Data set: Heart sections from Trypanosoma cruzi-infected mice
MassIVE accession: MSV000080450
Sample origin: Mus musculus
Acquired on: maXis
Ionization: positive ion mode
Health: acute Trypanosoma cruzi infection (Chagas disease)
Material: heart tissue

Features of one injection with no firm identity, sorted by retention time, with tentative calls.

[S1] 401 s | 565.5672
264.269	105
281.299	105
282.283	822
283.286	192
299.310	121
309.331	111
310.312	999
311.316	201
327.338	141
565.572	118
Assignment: [M+H]+ of C36H72N2O2; probably N-[2-(hexadecanoylamino)ethyl]octadecanamide, CCCCCCCCCCCCCCCCCC(=O)NCCNC(=O)CCCCCCCCCCCCCCC or a near isomer. Estimated probability 0.71.
Ranked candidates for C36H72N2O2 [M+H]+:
0.71 N-[2-(hexadecanoylamino)ethyl]octadecanamide, CCCCCCCCCCCCCCCCCC(=O)NCCNC(=O)CCCCCCCCCCCCCCC
0.29 other
Peaks:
264.269 C18H34N+
282.283 C18H36NO+
310.312 C20H40NO+
327.338 C20H43N2O+
565.572 C36H73N2O2+ (precursor)

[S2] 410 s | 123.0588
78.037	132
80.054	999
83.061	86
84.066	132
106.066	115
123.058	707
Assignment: Losses from the precursor: HNCO to 80.054, CH3NO to 78.037.

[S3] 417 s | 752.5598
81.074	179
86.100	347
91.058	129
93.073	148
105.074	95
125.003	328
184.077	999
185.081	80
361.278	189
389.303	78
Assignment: Best ion formula, uncertain: C43H79NO7P+. This scan alone may not settle the call. Estimated probability 0.66.
Peaks:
389.303 C25H41O3+

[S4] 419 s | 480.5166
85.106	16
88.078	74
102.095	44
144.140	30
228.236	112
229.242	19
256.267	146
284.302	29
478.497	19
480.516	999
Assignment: Best ion formula, uncertain: C32H66NO+. This scan alone may not settle the call.

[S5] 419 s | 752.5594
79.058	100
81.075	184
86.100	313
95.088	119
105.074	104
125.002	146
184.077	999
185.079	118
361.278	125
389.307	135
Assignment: Ion formula C43H79NO7P+; adduct and structure open. This scan alone may not settle the call. Estimated probability 0.91.
Peaks:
389.307 C25H41O3+

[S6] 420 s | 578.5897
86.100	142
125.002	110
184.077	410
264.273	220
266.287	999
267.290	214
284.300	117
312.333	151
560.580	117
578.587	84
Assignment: Losses from the precursor: H2O to 560.580. Tentative formulas, best first: C38H76NO2+ (45% of fragment height). If C38H76NO2+: fragment formulas: 560.580 C38H74NO+, 266.287 C18H36N+.

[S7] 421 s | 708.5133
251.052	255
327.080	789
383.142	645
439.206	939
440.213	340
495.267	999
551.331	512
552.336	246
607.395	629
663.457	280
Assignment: Losses from the precursor: C2H7N to 663.457. Tentative formulas, best first: C37H75NO9P+ (97% of fragment height).

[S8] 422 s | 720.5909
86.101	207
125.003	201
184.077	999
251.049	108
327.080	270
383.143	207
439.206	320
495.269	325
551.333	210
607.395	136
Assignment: Ion C40H83NO7P+, likely [M+H]+ of C40H82NO7P; structure open.

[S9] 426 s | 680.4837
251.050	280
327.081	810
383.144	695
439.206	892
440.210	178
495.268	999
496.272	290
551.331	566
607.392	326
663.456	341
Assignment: [M+NH4]+ of C42H63O4P, probably Tris(2,4-di-tert-butylphenyl)phosphate, CC(C)(C)c1ccc(OP(=O)(Oc2ccc(C(C)(C)C)cc2C(C)(C)C)Oc2ccc(C(C)(C)C)cc2C(C)(C)C)c(C(C)(C)C)c1. Estimated probability 0.71.
Ranked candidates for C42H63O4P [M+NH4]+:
0.71 Tris(2,4-di-tert-butylphenyl)phosphate, CC(C)(C)c1ccc(OP(=O)(Oc2ccc(C(C)(C)C)cc2C(C)(C)C)Oc2ccc(C(C)(C)C)cc2C(C)(C)C)c(C(C)(C)C)c1
0.29 other
Peaks:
383.144 C22H24O4P+
439.206 C26H32O4P+
495.268 C30H40O4P+
551.331 C34H48O4P+
607.392 C38H56O4P+ (C4H11N lost)
663.456 C42H64O4P+ (NH3 lost)

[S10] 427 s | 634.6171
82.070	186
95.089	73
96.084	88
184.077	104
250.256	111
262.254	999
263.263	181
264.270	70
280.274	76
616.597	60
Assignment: A weak lead: Cer 41:2;O2, C41H79NO3, [M+H]+. Estimated probability 0.61.
Peaks:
262.254 C18H32N+
264.270 C18H34N+
616.597 C41H78NO2+ (H2O lost)

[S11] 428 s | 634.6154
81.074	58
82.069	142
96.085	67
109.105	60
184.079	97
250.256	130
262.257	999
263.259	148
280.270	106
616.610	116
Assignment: Ion formula C41H80NO3+; adduct and structure open. This scan alone may not settle the call. Much of the strong signal is not assigned to this ion.

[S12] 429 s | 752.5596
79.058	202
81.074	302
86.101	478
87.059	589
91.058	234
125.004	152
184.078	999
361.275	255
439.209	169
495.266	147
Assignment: Ion C43H79NO7P+, likely [M+H]+ of C43H78NO7P; structure open. Much of the strong signal is not assigned to this ion.

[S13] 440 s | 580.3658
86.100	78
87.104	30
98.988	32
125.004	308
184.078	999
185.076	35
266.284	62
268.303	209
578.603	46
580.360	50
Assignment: Ion C28H55NO9P+, likely [M+H]+ of C28H54NO9P; structure open. Estimated probability 0.81.
Peaks:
266.284 C18H36N+
580.360 C28H55NO9P+ (precursor)

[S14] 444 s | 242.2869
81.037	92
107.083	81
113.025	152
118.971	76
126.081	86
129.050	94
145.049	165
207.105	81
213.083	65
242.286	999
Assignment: Best ion formula, uncertain: C16H36N+. This scan alone may not settle the call.

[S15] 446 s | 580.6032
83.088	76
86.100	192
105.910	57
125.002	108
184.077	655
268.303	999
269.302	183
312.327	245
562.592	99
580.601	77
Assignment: Tentative formulas, best first: C38H78NO2+ (48% of fragment height). The first would be C38H77NO2 as [M+H]+. If C38H78NO2+: fragments: 562.592 C38H76NO+, 312.327 C20H42NO+, 268.303 C18H38N+.

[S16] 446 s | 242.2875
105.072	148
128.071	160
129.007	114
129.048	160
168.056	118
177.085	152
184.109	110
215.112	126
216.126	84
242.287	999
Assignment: Best ion formula, uncertain: C16H36N+. This scan alone may not settle the call.

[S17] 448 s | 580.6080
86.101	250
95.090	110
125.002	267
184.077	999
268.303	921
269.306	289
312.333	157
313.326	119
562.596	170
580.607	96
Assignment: Losses from the precursor: H2O to 562.596. Tentative formulas, best first: C38H78NO2+ (57% of fragment height). The first would be C38H77NO2 as [M+H]+. If C38H78NO2+: fragments: 562.596 C38H76NO+, 268.303 C18H38N+.

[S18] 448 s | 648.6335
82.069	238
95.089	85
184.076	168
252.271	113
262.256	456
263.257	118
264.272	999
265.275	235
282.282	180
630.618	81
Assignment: Ion formula C42H82NO3+; adduct and structure open. Much of the strong signal is not assigned to this ion.

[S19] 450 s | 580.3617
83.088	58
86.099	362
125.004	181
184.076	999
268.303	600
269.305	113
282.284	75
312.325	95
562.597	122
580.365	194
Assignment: Best ion formula, uncertain: C28H55NO9P+.

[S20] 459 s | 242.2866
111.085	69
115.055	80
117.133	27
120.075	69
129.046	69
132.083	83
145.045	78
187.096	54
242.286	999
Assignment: Ion formula C16H36N+; adduct and structure open. This scan alone may not settle the call.

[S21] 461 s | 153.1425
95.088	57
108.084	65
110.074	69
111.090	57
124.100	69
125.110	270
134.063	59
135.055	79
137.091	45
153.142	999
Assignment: Losses from the precursor: C2H4 to 125.110, C2H7N to 108.084.

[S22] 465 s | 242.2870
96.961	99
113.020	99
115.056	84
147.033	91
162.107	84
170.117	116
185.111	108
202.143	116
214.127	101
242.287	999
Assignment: Best ion formula, uncertain: C16H36N+. This scan alone may not settle the call.

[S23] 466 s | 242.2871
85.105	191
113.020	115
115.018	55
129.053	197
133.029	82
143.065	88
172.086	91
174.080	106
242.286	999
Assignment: Best ion formula, uncertain: C16H36N+. This scan alone may not settle the call.

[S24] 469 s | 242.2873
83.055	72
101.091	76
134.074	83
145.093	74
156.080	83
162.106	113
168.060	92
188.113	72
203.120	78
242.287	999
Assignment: Best ion formula, uncertain: C16H36N+. This scan alone may not settle the call.

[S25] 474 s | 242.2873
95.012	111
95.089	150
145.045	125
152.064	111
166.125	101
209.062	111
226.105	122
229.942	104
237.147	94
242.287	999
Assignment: Best ion formula, uncertain: C16H36N+. This scan alone may not settle the call.

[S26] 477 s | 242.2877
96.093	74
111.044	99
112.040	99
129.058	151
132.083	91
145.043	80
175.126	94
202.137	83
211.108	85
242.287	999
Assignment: Unknown.

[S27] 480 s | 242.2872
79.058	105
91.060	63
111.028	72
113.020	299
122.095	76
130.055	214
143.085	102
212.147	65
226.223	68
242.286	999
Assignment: Best ion formula, uncertain: C16H36N+. This scan alone may not settle the call.

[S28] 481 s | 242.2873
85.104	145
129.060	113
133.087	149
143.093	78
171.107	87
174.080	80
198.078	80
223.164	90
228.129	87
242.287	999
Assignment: Best ion formula, uncertain: C16H36N+. This scan alone may not settle the call.

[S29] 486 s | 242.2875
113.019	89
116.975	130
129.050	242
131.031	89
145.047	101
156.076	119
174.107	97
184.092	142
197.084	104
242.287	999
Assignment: Best ion formula, uncertain: C16H36N+. This scan alone may not settle the call.

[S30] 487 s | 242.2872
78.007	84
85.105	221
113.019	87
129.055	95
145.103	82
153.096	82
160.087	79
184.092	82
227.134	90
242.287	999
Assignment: Best ion formula, uncertain: C16H36N+. This scan alone may not settle the call.

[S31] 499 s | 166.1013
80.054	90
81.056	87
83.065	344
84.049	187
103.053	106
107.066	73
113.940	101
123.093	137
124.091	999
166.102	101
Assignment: Losses from the precursor: C2H2O to 124.091.

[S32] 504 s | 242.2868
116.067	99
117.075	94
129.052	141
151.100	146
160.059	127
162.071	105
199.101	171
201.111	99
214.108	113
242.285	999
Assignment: Best ion formula, uncertain: C16H36N+. This scan alone may not settle the call.

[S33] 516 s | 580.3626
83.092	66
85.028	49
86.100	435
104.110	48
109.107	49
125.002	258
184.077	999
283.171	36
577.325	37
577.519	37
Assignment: Ion C28H55NO9P+, likely [M+H]+ of C28H54NO9P; structure open. Likely class: Glycerophospholipids. This scan alone may not settle the call. Estimated probability 0.80.
Peaks:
85.028 C4H5O2+

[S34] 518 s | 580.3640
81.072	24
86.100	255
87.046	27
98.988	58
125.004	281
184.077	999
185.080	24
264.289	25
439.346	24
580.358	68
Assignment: Ion C28H55NO9P+, likely [M+H]+ of C28H54NO9P; structure open. This scan alone may not settle the call. Estimated probability 0.80.
